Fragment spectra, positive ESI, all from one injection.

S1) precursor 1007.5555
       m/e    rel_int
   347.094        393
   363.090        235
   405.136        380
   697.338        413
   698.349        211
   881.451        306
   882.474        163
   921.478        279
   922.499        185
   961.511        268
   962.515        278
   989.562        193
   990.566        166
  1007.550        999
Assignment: No confident match or formula. RT = 319 s

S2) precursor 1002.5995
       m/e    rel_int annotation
    79.055        724    C6H7+
    81.070        999    C6H9+
    91.055        601    C7H7+
    93.070        960    C7H9+
    95.086        942   C7H11+
   105.070        841    C8H9+
   107.086        572   C8H11+
   109.102        639   C8H13+
   119.086        694   C9H11+
   131.086        688  C10H11+
   133.101        655  C10H13+
   145.101        594  C11H13+
   147.117        615  C11H15+
   335.258        725 C21H35O3+
Assignment: Ion formula probably C51H88NO18+. RT = 319 s

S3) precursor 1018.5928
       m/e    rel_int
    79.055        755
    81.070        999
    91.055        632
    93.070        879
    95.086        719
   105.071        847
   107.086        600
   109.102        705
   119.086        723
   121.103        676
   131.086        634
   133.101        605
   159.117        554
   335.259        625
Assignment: Fragments with one fitting formula: 159.117 C12H15+, 133.101 C10H13+, 131.086 C10H11+, 119.086 C9H11+, 109.102 C8H13+, 107.086 C8H11+, 95.086 C7H11+, 93.070 C7H9+, 91.055 C7H7+, 81.070 C6H9+, 79.055 C6H7+. Possible markers: 91.055 (benzyl or tropylium). RT = 320 s

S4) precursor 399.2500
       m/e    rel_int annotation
    81.071        101
    83.086        999   C6H11+
    89.060        307  C4H9O2+
    95.086        131   C7H11+
    98.986        134
   101.096        387  C6H13O+
   133.088        108
   143.010        147 C2H8O5P+
   151.097        206 C6H15O4+
   155.106         93 C9H15O2+
   199.073        904 C6H16O5P+
   200.077         82
   296.295        220
   299.162        406 C12H28O6P+
Assignment: [M+H]+ of C18H39O7P, probably Tri(butoxyethyl)phosphate, CCCCOCCOP(=O)(OCCOCCCC)OCCOCCCC. Class: Organic phosphoric acids and derivatives. RT = 321 s.
Possible structures for C18H39O7P [M+H]+ (probability): Tri(butoxyethyl)phosphate, CCCCOCCOP(=O)(OCCOCCCC)OCCOCCCC, p=0.86 | other, p=0.14

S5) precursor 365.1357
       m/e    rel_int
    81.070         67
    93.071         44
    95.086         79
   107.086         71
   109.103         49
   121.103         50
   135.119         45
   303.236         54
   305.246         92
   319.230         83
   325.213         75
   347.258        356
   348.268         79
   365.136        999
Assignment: Ion formula probably C20H22NaO5+. A better scan would help confirm this. RT = 321 s

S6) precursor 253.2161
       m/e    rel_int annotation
    81.070        493    C6H9+
    83.086        268   C6H11+
    87.045        600  C4H7O2+
    95.086        613   C7H11+
    97.102        229   C7H13+
   107.086        127   C8H11+
   109.102        411   C8H13+
   121.101        160
   123.117        228
   135.117        174  C10H15+
   172.097        999
   214.216        190
   217.195        150 C16H25+ (2 H2O lost)
   235.206        122 C16H27O+ (H2O lost)
Assignment: The ion is C16H29O2+. RT = 322 s

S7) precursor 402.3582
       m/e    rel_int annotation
    81.070         13
    83.086         15
    95.086         19
    97.102         10
   101.060         12
   109.102         11
   111.044         10
   283.263        999 C18H35O2+
   284.266        232
   285.270         18
   402.358        230 C23H48NO4+ (precursor)
Assignment: [M]+ of C23H48NO4; probably 2-hexadecanoyloxyethyl-bis(2-hydroxyethyl)-methylazanium, CCCCCCCCCCCCCCCC(=O)OCC[N+](C)(CCO)CCO or a near isomer. RT = 322 s.
Possible structures (probability): 2-hexadecanoyloxyethyl-bis(2-hydroxyethyl)-methylazanium, CCCCCCCCCCCCCCCC(=O)OCC[N+](C)(CCO)CCO as [M]+, p=0.70 | 2-[2-[2-(methylamino)ethoxy]ethoxy]ethyl hexadecanoate, CCCCCCCCCCCCCCCC(=O)OCCOCCOCCNC as [M+H]+, p=0.05 | other, p=0.25

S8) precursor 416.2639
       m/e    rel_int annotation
    81.070         50    C6H9+
    83.086        999   C6H11+
    84.089         65
    89.060        160  C4H9O2+
    95.086         57   C7H11+
   101.096         80  C6H13O+
   119.086        117   C9H11+
   133.086         80 C6H13O3+
   151.096        145 C6H15O4+
   155.107        192 C9H15O2+
   173.117        104 C9H17O3+
   227.128        106 C12H19O4+
   245.138        117 C12H21O5+
   319.284        131
Assignment: Ion formula probably C21H38NO7+. RT = 322 s

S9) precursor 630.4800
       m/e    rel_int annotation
    85.102        187   C6H13+
    87.045         88
    89.060        999  C4H9O2+
    90.064         41
    97.103         43
   105.071         38
   117.091         78 C6H13O2+
   121.103         43
   133.086        526 C6H13O3+
   134.091         39
   177.115        166 C11H15NO+•
   243.232         61 C15H31O2+
   287.262         46
   613.467         37
Assignment: Ion formula probably C31H68NO11+. Class: Organooxygen compounds. RT = 322 s.
Possible structures for C31H64O11 [M+NH4]+ (probability): CCCCCCCCCCCOCCOCCOCCOCCOCCOCCOCCOCCOCCOCCO, p=0.30 | CCCCCCCCCCOCC(C)OCCOCCOCCOCCOCCOCCOCCOCCOCCO (in silico), p=0.04 | other, p=0.66

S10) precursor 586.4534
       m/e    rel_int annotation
    85.102        175   C6H13+
    87.045         69  C4H7O2+
    89.060        999  C4H9O2+
    95.087         37
    97.103         52
   109.102         67   C8H13+
   117.091         64 C6H13O2+
   133.086        566 C6H13O3+
   155.181         36
   177.112        197 C8H17O4+
   243.233         53 C15H31O2+
   287.263         43
   447.356         38
   569.429         61 C29H61O10+ (NH3 lost)
Assignment: Tentatively CCCCCCCCCCCOCCOCCOCCOCCOCCOCCOCCOCCOCCO or a related isomer (C29H60O10, [M+NH4]+). RT = 323 s.
Possible structures for C29H60O10 [M+NH4]+ (probability): CCCCCCCCCCCOCCOCCOCCOCCOCCOCCOCCOCCOCCO, p=0.59 | other, p=0.41

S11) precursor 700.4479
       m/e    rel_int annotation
    81.071         86    C6H9+
    85.029         92  C4H5O2+
    85.102         88   C6H13+
    91.040         93  C3H7O3+
    95.086        147   C7H11+
    97.102        105   C7H13+
   109.102        101   C8H13+
   123.117         64
   145.050         77  C6H9O4+
   163.060         79 C6H11O5+
   267.268        191 C18H35O+
   341.305        999 C21H41O3+
   342.308        276
   359.315        203 C21H43O4+
Assignment: Ion formula probably C33H66NO14+. RT = 324 s

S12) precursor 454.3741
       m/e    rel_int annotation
    83.087         34
    85.102        181   C6H13+
    89.060        999  C4H9O2+
    90.065         42
    97.103         38
   107.072         32
   133.086        567 C6H13O3+
   134.091         39
   177.112        140 C8H17O4+
   239.153         36
   243.232         70 C15H31O2+
   283.175        157 C12H27O7+
   437.347        176 C23H49O7+ (NH3 lost)
   438.352         64
Assignment: Tentatively CCCCCCCCCCCOCCOCCOCCOCCOCCOCCO or a related isomer (C23H48O7, [M+NH4]+). Class: Organooxygen compounds. RT = 325 s.
Possible structures for C23H48O7 [M+NH4]+ (probability): CCCCCCCCCCCOCCOCCOCCOCCOCCOCCO, p=0.66 | other, p=0.34

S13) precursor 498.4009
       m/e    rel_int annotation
    85.102        196   C6H13+
    87.045         53
    89.060        999  C4H9O2+
    90.064         43
    97.103         46
   117.093         50
   133.086        595 C6H13O3+
   134.091         59
   177.112        166 C8H17O4+
   243.236         78
   287.263         49
   327.201        106 C14H31O8+
   481.374        127 C25H53O8+ (NH3 lost)
   482.386         43
Assignment: Tentatively CCCCCCCCCCCOCCOCCOCCOCCOCCOCCOCCO or a related isomer (C25H52O8, [M+NH4]+). Class: Organooxygen compounds. RT = 325 s.
Possible structures for C25H52O8 [M+NH4]+ (probability): CCCCCCCCCCCOCCOCCOCCOCCOCCOCCOCCO, p=0.56 | other, p=0.44

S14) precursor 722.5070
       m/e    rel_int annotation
    81.071         78
    85.103        156
    87.046        227
    89.060        999  C4H9O2+
    93.071         69
    95.087         85
   121.067        117
   131.072         73
   133.086        690 C6H13O3+
   147.082         94
   165.094         78
   177.112        210 C8H17O4+
   247.205        206 C17H27O+
   291.231        197
Assignment: Tentatively CCCCCCCCCc1ccc(OCCOCCOCCOCCOCCOCCOCCOCCOCCOCCOCCO)cc1 or a related isomer (C37H68O12, [M+NH4]+). Class: Phenol ethers. A better scan would help confirm this. RT = 325 s.
Possible structures for C37H68O12 [M+NH4]+ (probability): CCCCCCCCCc1ccc(OCCOCCOCCOCCOCCOCCOCCOCCOCCOCCOCCO)cc1, p=0.30 | CCCCCCC(C)(C)c1ccc(OCCOCCOCCOCCOCCOCCOCCOCCOCCOCCOCCO)cc1, p=0.09 | CCC(C)CCC(CC)c1ccc(OCCOCCOCCOCCOCCOCCOCCOCCOCCOCCOCCO)cc1, p=0.05 | other, p=0.56

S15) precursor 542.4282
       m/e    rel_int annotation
    81.071        120
    85.103        182
    89.060        999  C4H9O2+
    95.087        102
    97.102         85   C7H13+
   107.087         82   C8H11+
   109.103        116
   123.117        187
   133.086        540 C6H13O3+
   169.124         56
   177.112        197 C8H17O4+
   243.235         79
   447.352         45
   525.403         86 C27H57O9+ (NH3 lost)
Assignment: Tentatively CCCCCCCCCCCOCCOCCOCCOCCOCCOCCOCCOCCO or a related isomer (C27H56O9, [M+NH4]+). Class: Organooxygen compounds. RT = 325 s.
Possible structures for C27H56O9 [M+NH4]+ (probability): CCCCCCCCCCCOCCOCCOCCOCCOCCOCCOCCOCCO, p=0.50 | other, p=0.50

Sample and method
Organism or sample type: Zea mays
Acquired on: Q-Exactive
Method: Q-Exactive LC-MS/MS
Health: healthy
Title: 3D-Maize I
MassIVE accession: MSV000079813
